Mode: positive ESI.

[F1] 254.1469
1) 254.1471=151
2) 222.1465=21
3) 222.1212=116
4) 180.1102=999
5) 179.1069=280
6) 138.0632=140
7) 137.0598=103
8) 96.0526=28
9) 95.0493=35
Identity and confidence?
The ion is C14H21O4+. What was isolated is the M+1 isotope of that ion. Retention 569 s.

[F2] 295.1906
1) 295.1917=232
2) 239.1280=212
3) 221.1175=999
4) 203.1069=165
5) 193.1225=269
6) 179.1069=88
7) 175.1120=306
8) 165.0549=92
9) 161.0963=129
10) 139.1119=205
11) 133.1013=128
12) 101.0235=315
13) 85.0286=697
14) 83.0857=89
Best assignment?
Ion C17H27O4+, likely [M+H]+ of C17H26O4; structure open. (p = 0.86). Retention 572 s.
Annotated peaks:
- 83.0857 C6H11+
- 85.0286 C4H5O2+
- 101.0235 C4H5O3+ (C13H22O lost)
- 133.1013 C10H13+ (C7H14O4 lost)
- 139.1119 C9H15O+ (C8H12O3 lost)
- 161.0963 C11H13O+ (C6H14O3 lost)
- 165.0549 C9H9O3+ (C8H18O lost)
- 175.1120 C12H15O+ (C5H12O3 lost)
- 179.1069 C11H15O2+ (C6H12O2 lost)
- 193.1225 C12H17O2+ (C5H10O2 lost)
- 221.1175 C13H17O3+ (C4H10O lost)
- 239.1280 C13H19O4+ (C4H8 lost)
- 295.1917 C17H27O4+ (precursor)

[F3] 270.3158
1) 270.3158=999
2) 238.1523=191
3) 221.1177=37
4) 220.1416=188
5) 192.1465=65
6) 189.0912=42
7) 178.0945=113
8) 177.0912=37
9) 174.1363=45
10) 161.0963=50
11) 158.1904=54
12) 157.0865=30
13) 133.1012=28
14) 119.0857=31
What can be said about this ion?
Tentative composition C18H40N+. This spectrum alone may not be enough to confirm it. Retention 575 s.

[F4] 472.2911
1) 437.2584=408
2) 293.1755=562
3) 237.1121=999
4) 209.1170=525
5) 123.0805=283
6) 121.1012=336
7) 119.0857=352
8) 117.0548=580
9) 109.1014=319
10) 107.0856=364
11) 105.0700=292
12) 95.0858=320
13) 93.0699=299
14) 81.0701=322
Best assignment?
Ion C24H42NO8+, likely [M+NH4]+ of C24H38O8; structure open. (p = 0.90). Retention 587 s.
Annotated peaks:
- 81.0701 C6H9+
- 93.0699 C7H9+
- 95.0858 C7H11+
- 105.0700 C8H9+
- 107.0856 C8H11+
- 109.1014 C8H13+
- 117.0548 C5H9O3+
- 119.0857 C9H11+
- 121.1012 C9H13+
- 123.0805 C8H11O+
- 209.1170 C12H17O3+
- 237.1121 C13H17O4+
- 293.1755 C17H25O4+ (C7H17NO4 lost)

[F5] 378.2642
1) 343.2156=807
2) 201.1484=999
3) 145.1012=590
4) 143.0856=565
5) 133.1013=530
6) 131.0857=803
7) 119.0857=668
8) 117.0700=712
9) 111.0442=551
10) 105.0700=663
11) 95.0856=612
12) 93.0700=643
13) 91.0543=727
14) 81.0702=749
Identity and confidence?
Ion C22H36NO4+, likely [M+NH4]+ of C22H32O4; structure open. (p = 0.85). Retention 595 s.
Structure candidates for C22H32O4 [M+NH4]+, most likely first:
- 0.45 Iloprost, CC#CCC(C)C(O)C=CC1C(O)CC2CC(=CCCCC(=O)O)CC21
- 0.55 something else
Annotated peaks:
- 81.0702 C6H9+
- 91.0543 C7H7+
- 93.0700 C7H9+
- 95.0856 C7H11+
- 105.0700 C8H9+
- 111.0442 C6H7O2+
- 117.0700 C9H9+
- 119.0857 C9H11+
- 131.0857 C10H11+
- 133.1013 C10H13+
- 143.0856 C11H11+
- 145.1012 C11H13+
- 201.1484 C11H21O3+ (C11H15NO lost)

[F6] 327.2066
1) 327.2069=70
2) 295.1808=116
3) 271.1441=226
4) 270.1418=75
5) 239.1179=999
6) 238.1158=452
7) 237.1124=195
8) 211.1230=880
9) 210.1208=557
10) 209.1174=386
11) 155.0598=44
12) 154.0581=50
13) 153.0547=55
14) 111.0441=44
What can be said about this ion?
Precursor loses CH4O to 295.1808, C4H8 to 271.1441. Retention 602 s.

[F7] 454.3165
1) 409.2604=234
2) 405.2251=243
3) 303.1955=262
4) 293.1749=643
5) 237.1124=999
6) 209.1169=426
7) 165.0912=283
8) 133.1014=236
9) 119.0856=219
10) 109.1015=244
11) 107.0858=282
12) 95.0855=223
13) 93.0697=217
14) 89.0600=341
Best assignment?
Tentative composition C25H44NO6+. (p = 0.87). Retention 626 s.
Annotated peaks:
- 93.0697 C7H9+
- 95.0855 C7H11+
- 107.0858 C8H11+
- 109.1015 C8H13+
- 119.0856 C9H11+
- 133.1014 C10H13+
- 165.0912 C10H13O2+
- 209.1169 C12H17O3+
- 237.1124 C13H17O4+
- 293.1749 C17H25O4+ (C8H19NO2 lost)

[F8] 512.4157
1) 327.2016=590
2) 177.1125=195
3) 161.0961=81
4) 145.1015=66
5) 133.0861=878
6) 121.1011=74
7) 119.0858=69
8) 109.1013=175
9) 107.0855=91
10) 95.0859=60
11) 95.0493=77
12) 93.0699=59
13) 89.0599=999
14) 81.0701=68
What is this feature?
Ion C26H58NO8+, likely [M+NH4]+ of C26H54O8; structure open. Likely class: Organooxygen compounds. (p = 0.90). Retention 629 s.
Structure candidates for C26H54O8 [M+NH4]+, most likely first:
- 0.30 Dodecylheptaglycol, CCCCCCCCCCCCOCCOCCOCCOCCOCCOCCOCCO
- 0.05 CCCCCCCCCCC(C)OCCOCCOCCOCCOCCOCCOCCO (in silico)
- 0.65 something else
Annotated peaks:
- 81.0701 C6H9+
- 89.0599 C4H9O2+
- 93.0699 C7H9+
- 95.0493 C6H7O+
- 95.0859 C7H11+
- 107.0855 C8H11+
- 109.1013 C8H13+
- 119.0858 C9H11+
- 121.1011 C9H13+
- 133.0861 C6H13O3+
- 145.1015 C11H13+
- 161.0961 C11H13O+
- 177.1125 C8H17O4+
- 327.2016 C14H31O8+ (C12H27N lost)

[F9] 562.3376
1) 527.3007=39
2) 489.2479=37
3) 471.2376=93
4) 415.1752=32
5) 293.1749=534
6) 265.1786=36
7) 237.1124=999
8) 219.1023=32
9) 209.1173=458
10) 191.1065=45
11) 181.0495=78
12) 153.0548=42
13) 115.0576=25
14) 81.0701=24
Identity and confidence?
Ion C31H48NO8+, likely [M+NH4]+ of C31H44O8; structure open. (p = 0.83). Retention 640 s.
Annotated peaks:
- 153.0548 C8H9O3+
- 181.0495 C9H9O4+
- 191.1065 C12H15O2+
- 209.1173 C12H17O3+
- 237.1124 C13H17O4+
- 293.1749 C17H25O4+

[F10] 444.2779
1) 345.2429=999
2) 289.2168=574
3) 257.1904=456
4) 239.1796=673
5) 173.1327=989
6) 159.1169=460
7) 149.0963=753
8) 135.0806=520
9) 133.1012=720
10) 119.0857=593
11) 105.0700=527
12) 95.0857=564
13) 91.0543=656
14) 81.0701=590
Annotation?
Tentative composition C23H42NO5S+. This scan alone may not settle the call. (p = 0.74). Retention 647 s.
Annotated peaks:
- 81.0701 C6H9+
- 91.0543 C7H7+
- 95.0857 C7H11+
- 105.0700 C8H9+
- 119.0857 C9H11+
- 133.1012 C10H13+
- 135.0806 C9H11O+
- 149.0963 C10H13O+
- 159.1169 C12H15+
- 173.1327 C13H17+
- 239.1796 C18H23+
- 289.2168 C19H29O2+ (C4H13NO3S lost)
- 345.2429 C22H33O3+ (CH9NO2S lost)

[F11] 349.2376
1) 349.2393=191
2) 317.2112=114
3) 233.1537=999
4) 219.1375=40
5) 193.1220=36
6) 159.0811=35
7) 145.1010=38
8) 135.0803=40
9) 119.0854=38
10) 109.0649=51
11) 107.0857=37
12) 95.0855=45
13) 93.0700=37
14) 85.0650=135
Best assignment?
Ion C21H33O4+, likely [M+H]+ of C21H32O4; structure open. (p = 0.70). Retention 649 s.
Annotated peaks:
- 85.0650 C5H9O+
- 95.0855 C7H11+
- 109.0649 C7H9O+
- 233.1537 C15H21O2+ (C6H12O2 lost)
- 317.2112 C20H29O3+ (CH4O lost)
- 349.2393 C21H33O4+ (precursor)

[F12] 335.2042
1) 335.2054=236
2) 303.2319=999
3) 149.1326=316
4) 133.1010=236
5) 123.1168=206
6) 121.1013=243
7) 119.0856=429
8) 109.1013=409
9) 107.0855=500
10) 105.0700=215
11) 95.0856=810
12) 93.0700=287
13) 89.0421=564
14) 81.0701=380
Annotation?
Ranked ion formulas (unconfirmed): C20H31O2S+ 0.49. Low-mass fragments fit 149.1326 C11H17+, 133.1010 C10H13+, 123.1168 C9H15+, 121.1013 C9H13+, 119.0856 C9H11+, 109.1013 C8H13+, 107.0855 C8H11+, 105.0700 C8H9+, 95.0856 C7H11+, 93.0700 C7H9+, 81.0701 C6H9+. Retention 650 s.

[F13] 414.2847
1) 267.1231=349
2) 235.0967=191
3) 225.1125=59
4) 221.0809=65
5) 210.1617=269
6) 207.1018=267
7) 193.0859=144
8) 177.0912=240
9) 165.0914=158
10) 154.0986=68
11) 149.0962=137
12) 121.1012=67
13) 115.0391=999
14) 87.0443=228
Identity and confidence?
Tentative composition C22H40NO6+. (p = 0.56). Retention 655 s.
Annotated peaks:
- 87.0443 C4H7O2+
- 115.0391 C5H7O3+
- 121.1012 C9H13+
- 149.0962 C10H13O+
- 165.0914 C10H13O2+
- 177.0912 C11H13O2+
- 193.0859 C11H13O3+
- 207.1018 C12H15O3+
- 221.0809 C12H13O4+ (C10H27NO2 lost)
- 225.1125 C12H17O4+ (C10H23NO2 lost)

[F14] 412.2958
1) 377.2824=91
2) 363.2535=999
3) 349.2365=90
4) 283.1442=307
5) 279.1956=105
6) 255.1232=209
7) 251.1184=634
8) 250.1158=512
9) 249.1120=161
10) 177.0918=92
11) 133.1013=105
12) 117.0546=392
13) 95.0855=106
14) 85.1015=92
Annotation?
Low-mass fragments fit 133.1013 C10H13+, 117.0546 C5H9O3+, 95.0855 C7H11+, 85.1015 C6H13+. Retention 656 s.

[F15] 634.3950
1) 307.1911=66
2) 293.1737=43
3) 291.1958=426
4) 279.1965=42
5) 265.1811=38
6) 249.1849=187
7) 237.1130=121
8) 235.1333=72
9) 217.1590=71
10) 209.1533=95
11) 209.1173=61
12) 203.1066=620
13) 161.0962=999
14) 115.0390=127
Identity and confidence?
Ranked ion formulas (unconfirmed): C35H56NO9+ 0.78. Under C35H56NO9+: fragments: 307.1911 C18H27O4+, 291.1958 C18H27O3+, 279.1965 C17H27O3+, 249.1849 C16H25O2+, 237.1130 C13H17O4+, 235.1333 C14H19O3+, 217.1590 C15H21O+, 209.1533 C13H21O2+, 209.1173 C12H17O3+, 203.1066 C13H15O2+, 161.0962 C11H13O+, 115.0390 C5H7O3+. Retention 656 s.

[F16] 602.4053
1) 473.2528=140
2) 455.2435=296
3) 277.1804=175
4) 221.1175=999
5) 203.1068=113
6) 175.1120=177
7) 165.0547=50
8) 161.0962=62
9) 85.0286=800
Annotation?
Tentative composition C35H56NO7+. Another ion of the same compound would help confirm this. (p = 0.73). Retention 663 s.
Annotated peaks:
- 85.0286 C4H5O2+
- 161.0962 C11H13O+
- 165.0547 C9H9O3+
- 175.1120 C12H15O+
- 203.1068 C13H15O2+
- 221.1175 C13H17O3+
- 277.1804 C17H25O3+
- 473.2528 C27H37O7+ (C8H19N lost)

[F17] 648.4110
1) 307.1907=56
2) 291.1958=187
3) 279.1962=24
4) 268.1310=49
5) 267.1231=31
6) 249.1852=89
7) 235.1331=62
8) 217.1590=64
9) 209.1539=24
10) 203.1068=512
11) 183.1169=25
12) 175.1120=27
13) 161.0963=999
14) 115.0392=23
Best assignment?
Ranked ion formulas (unconfirmed): C36H58NO9+ 0.85. Top candidate: [M+NH4]+ of C36H54O9. Under C36H58NO9+: peaks explained: 307.1907 C18H27O4+, 291.1958 C18H27O3+, 249.1852 C16H25O2+, 235.1331 C14H19O3+, 217.1590 C15H21O+, 203.1068 C13H15O2+, 161.0963 C11H13O+. Retention 676 s.

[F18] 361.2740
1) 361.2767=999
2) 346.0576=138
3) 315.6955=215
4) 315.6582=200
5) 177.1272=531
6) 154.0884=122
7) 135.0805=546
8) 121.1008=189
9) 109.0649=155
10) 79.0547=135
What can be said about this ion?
Tentative composition C23H37O3+. (p = 0.80). Retention 676 s.
Annotated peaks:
- 79.0547 C6H7+
- 109.0649 C7H9O+
- 121.1008 C9H13+
- 135.0805 C9H11O+
- 177.1272 C12H17O+ (C11H20O2 lost)
- 361.2767 C23H37O3+ (precursor)

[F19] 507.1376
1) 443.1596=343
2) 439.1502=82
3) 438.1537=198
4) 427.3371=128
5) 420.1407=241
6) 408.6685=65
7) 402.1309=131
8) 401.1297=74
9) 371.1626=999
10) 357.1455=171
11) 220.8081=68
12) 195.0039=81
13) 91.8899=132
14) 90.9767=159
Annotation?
No confident match or formula. Retention 780 s.

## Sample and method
Source given for the study: Ocean Environmental Samples
Acquired on: Q Exactive
Method: Q Exactive LC-MS
Title: 220420 PlumesBlooms EnvMetabOrbi
